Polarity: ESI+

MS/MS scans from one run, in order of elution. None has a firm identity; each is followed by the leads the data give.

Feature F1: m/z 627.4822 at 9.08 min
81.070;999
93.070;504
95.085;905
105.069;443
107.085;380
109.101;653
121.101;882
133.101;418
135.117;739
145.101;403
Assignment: By mass alone: 135.117 C10H15+, 121.101 C9H13+, 109.101 C8H13+, 107.085 C8H11+, 105.069 C8H9+, 95.085 C7H11+, 93.070 C7H9+, 81.070 C6H9+. No confident formula. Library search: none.

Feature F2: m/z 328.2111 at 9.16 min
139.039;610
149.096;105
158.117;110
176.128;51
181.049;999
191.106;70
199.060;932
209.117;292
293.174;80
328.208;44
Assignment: By mass alone: 158.117 C8H16NO2+, 149.096 C10H13O+, 139.039 C7H7O3+. No confident formula. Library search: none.

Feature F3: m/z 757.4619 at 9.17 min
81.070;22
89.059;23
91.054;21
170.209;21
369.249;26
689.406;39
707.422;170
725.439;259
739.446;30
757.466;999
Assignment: By mass alone: 91.054 C7H7+, 89.059 C4H9O2+, 81.070 C6H9+. No confident formula. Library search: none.

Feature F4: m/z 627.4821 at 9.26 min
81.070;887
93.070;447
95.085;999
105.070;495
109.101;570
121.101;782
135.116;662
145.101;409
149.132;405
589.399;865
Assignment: By mass alone: 149.132 C11H17+, 135.116 C10H15+, 121.101 C9H13+, 109.101 C8H13+, 105.070 C8H9+, 95.085 C7H11+, 93.070 C7H9+, 81.070 C6H9+. No confident formula. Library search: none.

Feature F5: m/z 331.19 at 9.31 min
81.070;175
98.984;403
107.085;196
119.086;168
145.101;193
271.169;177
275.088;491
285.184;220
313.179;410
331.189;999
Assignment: By mass alone: 119.086 C9H11+, 107.085 C8H11+, 81.070 C6H9+. No confident formula. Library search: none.

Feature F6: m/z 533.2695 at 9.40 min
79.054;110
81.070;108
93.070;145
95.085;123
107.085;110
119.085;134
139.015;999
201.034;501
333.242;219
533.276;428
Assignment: By mass alone: 119.085 C9H11+, 107.085 C8H11+, 95.085 C7H11+, 93.070 C7H9+, 81.070 C6H9+, 79.054 C6H7+. No confident formula. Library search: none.

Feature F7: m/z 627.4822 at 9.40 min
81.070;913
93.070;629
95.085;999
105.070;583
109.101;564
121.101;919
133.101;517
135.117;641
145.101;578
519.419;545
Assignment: By mass alone: 135.117 C10H15+, 121.101 C9H13+, 109.101 C8H13+, 105.070 C8H9+, 95.085 C7H11+, 93.070 C7H9+, 81.070 C6H9+. No confident formula. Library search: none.

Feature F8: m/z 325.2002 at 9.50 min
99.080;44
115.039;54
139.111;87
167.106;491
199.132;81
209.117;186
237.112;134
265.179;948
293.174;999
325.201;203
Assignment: By mass alone: 139.111 C9H15O+, 115.039 C5H7O3+. No confident formula. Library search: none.
